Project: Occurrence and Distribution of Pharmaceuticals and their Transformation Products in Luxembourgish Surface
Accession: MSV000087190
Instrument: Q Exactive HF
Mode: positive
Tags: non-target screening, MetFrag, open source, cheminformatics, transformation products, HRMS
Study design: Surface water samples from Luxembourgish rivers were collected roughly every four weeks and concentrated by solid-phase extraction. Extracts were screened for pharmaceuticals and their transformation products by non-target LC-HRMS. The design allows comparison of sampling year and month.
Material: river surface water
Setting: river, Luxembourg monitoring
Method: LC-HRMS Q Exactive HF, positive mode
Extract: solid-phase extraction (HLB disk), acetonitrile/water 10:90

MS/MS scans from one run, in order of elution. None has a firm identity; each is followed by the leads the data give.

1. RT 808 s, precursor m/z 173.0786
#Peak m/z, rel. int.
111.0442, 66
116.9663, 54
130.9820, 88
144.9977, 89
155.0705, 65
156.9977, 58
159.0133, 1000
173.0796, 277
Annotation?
Best ion formula, uncertain: C6H14NaO4+. Another ion of the same compound would help confirm this. Some main peaks are unassigned, so the spectrum may be mixed.

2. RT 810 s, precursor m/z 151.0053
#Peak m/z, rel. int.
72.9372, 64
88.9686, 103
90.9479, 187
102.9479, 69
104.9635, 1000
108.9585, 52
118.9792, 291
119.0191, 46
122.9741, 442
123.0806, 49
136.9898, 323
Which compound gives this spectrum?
Reads as inorganic or metal-containing ion.

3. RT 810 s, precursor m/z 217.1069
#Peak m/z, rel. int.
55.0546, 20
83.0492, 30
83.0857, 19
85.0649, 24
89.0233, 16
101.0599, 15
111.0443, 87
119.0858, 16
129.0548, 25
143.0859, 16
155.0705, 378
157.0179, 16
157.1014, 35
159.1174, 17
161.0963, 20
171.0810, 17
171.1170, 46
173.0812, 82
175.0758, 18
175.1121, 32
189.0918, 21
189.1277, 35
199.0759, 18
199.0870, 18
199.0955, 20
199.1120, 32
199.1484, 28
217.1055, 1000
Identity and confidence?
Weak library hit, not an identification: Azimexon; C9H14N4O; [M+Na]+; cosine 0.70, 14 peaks. Candidate ion formulas, none certain: C10H17O5+ (50% of fragment height). Top candidate: [M+H]+ of C10H16O5. Assuming C10H17O5+: fragments: 155.0705 C8H11O3+, 111.0443 C6H7O2+.

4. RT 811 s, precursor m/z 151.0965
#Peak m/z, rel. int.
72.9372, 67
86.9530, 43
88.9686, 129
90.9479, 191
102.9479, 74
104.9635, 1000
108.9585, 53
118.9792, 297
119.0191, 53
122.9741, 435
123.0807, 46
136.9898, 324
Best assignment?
Ion C6H15O4+, likely [M+H]+ of C6H14O4; structure open. Some main peaks are unassigned, so the spectrum may be mixed.

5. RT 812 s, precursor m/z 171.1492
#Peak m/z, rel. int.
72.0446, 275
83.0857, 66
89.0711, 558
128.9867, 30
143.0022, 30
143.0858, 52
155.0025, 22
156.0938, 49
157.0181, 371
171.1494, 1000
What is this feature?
Main product ions: 89.0711 C3H9N2O+, 83.0857 C6H11+, 72.0446 C3H6NO+. Tentatively 3-Cyclohexyl-1,1-dimethylurea, CN(C)C(=O)NC1CCCCC1 (C9H18N2O, [M+H]+).
Candidates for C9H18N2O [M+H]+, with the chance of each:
- 3-Cyclohexyl-1,1-dimethylurea, CN(C)C(=O)NC1CCCCC1: 0.52
- something else: 0.48

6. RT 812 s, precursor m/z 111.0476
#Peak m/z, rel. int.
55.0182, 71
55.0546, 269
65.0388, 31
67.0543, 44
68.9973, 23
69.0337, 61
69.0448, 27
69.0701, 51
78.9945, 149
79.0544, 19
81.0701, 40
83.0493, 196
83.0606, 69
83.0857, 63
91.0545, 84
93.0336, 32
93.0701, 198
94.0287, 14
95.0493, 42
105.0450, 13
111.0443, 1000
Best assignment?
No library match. No confident formula.

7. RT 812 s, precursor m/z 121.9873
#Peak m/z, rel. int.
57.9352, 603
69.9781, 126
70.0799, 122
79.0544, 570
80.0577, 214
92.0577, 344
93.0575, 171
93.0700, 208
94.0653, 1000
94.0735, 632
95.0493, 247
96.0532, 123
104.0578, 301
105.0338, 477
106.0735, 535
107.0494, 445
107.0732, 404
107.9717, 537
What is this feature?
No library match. No confident formula.

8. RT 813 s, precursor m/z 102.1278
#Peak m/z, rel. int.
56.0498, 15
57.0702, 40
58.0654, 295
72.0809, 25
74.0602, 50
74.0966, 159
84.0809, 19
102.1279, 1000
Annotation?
Main product ions: 74.0966 C4H12N+, 72.0809 C4H10N+, 58.0654 C3H8N+, 57.0702 C4H9+. Tentatively Triethylamine, CCN(CC)CC (C6H15N, [M+H]+). Class: Organonitrogen compounds.
Candidates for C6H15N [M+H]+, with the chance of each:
- Triethylamine, CCN(CC)CC: 0.55
- something else: 0.45

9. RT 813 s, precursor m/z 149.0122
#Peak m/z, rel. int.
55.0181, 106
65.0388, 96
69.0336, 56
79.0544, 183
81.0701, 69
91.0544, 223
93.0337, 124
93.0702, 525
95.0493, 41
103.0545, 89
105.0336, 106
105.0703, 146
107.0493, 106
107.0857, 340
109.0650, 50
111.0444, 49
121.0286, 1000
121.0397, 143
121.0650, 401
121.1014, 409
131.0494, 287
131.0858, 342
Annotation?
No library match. No confident formula. Fragments with one fitting formula: 69.0336 C4H5O+, 55.0181 C3H3O+.

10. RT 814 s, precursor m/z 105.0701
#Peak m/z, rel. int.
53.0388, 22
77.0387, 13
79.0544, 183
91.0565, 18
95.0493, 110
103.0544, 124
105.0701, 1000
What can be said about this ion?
Peaks explained: 79.0544 C6H7+, 77.0387 C6H5+, 53.0388 C4H5+. Ion formula C8H9+; adduct and structure open.

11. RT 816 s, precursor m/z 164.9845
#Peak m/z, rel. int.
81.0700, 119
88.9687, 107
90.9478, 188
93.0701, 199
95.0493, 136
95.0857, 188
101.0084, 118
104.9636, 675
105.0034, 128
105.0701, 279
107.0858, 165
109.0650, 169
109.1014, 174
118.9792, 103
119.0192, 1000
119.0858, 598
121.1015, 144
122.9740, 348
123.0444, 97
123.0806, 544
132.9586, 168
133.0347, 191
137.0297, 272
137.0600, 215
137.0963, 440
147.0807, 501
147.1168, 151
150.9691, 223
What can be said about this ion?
Reads as iron adduct ion (FeC3H9O4+). This scan alone may not settle the call.

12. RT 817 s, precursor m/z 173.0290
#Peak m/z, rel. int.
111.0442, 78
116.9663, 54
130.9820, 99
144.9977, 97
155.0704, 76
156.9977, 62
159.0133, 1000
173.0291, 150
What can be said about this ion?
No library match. No confident formula.

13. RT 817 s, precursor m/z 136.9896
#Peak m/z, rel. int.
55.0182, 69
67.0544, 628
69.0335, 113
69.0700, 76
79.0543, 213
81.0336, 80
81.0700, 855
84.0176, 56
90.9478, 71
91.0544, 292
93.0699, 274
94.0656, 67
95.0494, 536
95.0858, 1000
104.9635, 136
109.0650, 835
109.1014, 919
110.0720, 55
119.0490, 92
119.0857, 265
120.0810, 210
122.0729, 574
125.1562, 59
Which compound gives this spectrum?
Reads as iron adduct ion (FeC2H9O3+). This scan alone may not settle the call.

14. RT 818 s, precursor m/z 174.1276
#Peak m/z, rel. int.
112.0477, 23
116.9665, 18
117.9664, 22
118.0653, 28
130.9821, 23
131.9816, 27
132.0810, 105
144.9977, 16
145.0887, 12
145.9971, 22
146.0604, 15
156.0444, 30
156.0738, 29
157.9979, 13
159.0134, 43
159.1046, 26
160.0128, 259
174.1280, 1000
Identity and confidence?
Ion formula C12H16N+; adduct and structure open. This scan alone may not settle the call.

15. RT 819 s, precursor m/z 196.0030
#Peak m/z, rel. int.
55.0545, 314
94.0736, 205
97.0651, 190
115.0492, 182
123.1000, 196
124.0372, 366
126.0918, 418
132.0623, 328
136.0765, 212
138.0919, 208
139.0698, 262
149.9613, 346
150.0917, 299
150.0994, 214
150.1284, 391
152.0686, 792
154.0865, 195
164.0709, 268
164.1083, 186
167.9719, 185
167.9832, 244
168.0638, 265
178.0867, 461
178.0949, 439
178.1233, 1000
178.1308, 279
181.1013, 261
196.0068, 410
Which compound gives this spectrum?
Reads as iron adduct ion (FeC4H12O5+). This scan alone may not settle the call.
